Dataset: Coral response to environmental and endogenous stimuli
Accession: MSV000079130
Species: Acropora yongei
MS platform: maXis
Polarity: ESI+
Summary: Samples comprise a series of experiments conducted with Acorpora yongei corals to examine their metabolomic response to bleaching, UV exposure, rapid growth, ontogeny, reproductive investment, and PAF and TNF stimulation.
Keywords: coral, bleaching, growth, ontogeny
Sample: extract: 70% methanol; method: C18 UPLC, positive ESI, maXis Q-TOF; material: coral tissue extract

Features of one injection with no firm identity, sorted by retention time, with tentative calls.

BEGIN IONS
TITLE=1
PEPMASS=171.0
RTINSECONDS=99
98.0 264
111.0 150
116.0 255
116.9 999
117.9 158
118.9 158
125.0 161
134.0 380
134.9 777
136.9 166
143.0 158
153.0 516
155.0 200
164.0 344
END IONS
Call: Reads as inorganic or metal-containing ion. Confidence 0.80.

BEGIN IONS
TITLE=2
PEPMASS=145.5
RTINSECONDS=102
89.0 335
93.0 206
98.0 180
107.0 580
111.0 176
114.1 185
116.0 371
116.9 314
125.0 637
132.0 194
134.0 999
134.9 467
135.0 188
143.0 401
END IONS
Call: Reads as inorganic or metal-containing ion. This scan alone may not settle the call. Confidence 0.59.

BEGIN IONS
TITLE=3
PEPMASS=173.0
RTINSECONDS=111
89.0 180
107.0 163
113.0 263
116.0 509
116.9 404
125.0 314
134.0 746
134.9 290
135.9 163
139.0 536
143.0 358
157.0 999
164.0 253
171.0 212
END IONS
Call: Reads as inorganic or metal-containing ion. This scan alone may not settle the call. Confidence 0.78.
